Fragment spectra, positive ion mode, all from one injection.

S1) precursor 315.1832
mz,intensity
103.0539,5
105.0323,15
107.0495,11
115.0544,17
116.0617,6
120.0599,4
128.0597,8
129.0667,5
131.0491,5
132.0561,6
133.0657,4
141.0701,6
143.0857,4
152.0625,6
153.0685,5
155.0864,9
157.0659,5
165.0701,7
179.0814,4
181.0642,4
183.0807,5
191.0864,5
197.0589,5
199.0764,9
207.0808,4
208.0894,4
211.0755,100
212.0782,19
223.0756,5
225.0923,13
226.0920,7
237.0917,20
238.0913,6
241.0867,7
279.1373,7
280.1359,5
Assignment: Reads as calcium adduct ion (CaC13H29N3O3+). Estimated probability 0.55. Observed at 183 s.

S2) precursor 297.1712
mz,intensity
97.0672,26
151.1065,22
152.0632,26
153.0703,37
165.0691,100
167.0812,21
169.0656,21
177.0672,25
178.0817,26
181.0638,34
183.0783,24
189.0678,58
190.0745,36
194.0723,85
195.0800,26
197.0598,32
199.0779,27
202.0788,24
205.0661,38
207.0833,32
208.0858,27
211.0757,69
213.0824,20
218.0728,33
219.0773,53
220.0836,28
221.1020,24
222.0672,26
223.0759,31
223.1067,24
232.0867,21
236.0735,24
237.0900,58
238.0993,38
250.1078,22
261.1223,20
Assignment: Tentatively Propizepine, CC(CN1C(=O)c2cccnc2Nc2ccccc21)N(C)C (C17H20N4O, [M+H]+). Observed at 242 s.

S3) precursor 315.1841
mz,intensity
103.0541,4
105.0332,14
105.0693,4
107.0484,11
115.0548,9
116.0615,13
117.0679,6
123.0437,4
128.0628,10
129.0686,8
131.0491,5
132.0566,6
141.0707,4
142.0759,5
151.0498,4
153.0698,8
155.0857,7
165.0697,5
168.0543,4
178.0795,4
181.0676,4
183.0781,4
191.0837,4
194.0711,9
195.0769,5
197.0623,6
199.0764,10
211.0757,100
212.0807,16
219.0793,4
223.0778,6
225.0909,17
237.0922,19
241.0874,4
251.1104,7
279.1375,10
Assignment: Reads as calcium adduct ion (CaC13H29N3O3+). Estimated probability 0.55. Observed at 222 s.

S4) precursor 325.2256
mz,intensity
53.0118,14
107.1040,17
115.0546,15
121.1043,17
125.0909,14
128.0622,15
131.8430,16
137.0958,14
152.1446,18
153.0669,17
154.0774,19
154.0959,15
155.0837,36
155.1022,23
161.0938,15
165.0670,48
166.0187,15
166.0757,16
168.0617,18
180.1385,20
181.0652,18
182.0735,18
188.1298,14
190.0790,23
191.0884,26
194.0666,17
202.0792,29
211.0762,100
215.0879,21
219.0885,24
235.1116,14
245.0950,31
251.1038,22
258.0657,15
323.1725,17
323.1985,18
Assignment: Ion formula probably C21H29N2O+. A better scan would help confirm this. Some main peaks are unassigned, so the spectrum may be mixed. Observed at 210 s.

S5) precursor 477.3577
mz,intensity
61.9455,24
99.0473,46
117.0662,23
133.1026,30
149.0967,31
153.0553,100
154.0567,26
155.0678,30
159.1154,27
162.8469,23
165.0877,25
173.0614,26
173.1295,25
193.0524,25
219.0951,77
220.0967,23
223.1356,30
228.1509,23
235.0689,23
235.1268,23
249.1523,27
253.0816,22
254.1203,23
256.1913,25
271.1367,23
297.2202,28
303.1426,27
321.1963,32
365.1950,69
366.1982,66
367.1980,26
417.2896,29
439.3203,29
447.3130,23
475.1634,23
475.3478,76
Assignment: Ion formula probably C29H49O5+. Observed at 462 s.

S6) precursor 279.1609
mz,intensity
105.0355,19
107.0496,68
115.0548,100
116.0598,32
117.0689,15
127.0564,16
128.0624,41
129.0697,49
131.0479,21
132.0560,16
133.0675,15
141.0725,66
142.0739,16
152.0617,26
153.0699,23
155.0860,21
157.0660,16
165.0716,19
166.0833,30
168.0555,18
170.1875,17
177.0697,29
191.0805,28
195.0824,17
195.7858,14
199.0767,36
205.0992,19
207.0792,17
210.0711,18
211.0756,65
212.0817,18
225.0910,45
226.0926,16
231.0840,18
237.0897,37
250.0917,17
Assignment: Ion formula probably C16H23O4+. Some main peaks are unassigned, so the spectrum may be mixed. Observed at 183 s.

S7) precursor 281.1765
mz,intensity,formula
75.0285,7,
92.0610,8,
92.9829,8,
97.0259,10,
105.0355,8,
105.0689,24,C8H9+ (loss of C8H16O4)
105.0923,9,
106.0666,8,
107.0490,100,C7H7O+ (loss of C9H18O3)
115.0549,13,C9H7+ (loss of C7H18O4)
117.0810,9,
119.0928,8,
121.0649,14,C8H9O+ (loss of C8H16O3)
131.0550,15,
132.0565,9,
133.0652,38,C9H9O+ (loss of C7H16O3)
133.1020,8,C10H13+ (loss of C6H12O4)
135.0429,7,
141.0675,9,
144.0600,12,
145.0652,8,C10H9O+ (loss of C6H16O3)
147.0803,18,C10H11O+ (loss of C6H14O3)
152.0603,7,
153.0559,8,
153.0761,12,
156.0397,8,
158.1033,9,
161.0986,13,
167.0811,8,
177.0602,10,
177.1133,9,
187.1072,19,
208.1081,9,
211.1051,9,
229.1246,9,
235.0958,9,
Assignment: Ion formula probably C16H25O4+. Estimated probability 0.59. Observed at 225 s.

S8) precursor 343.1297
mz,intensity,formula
94.0401,8,
103.0553,15,
105.0343,6,C7H5O+
105.0688,10,
107.0485,5,C7H7O+
117.0688,12,
118.0725,9,
122.0359,59,C7H6O2+•
123.0379,8,
125.0583,6,
129.0658,8,C5H9N2O2+
131.0499,8,C9H7O+
131.0819,5,C5H11N2O2+
133.0654,6,C9H9O+
135.0799,8,C9H11O+
137.0601,100,C8H9O2+
138.0617,5,
145.0654,9,C10H9O+ (loss of C8H10N2O4)
151.0783,11,
153.0546,8,C8H9O3+ (loss of C10H10N2O2)
163.0765,12,
171.0813,6,C12H11O+ (loss of C6H8N2O4)
175.0752,6,C11H11O2+ (loss of C7H8N2O3)
181.0483,14,
185.1134,8,
187.0776,6,
189.0911,8,C12H13O2+ (loss of C6H6N2O3)
191.0816,5,C10H11N2O2+ (loss of C8H8O3)
202.0825,5,
203.1073,5,C13H15O2+ (loss of C5H4N2O3)
211.0793,6,
220.0903,7,
223.0729,5,
235.1138,4,
263.1125,5,
341.2036,5,
Assignment: Ion formula probably C18H19N2O5+. A better scan would help confirm this. Estimated probability 0.61. Observed at 198 s.

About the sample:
Source given for the study: LapTop
Acquired on: maXis
Study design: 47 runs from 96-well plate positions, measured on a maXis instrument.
Study: LapTop v2
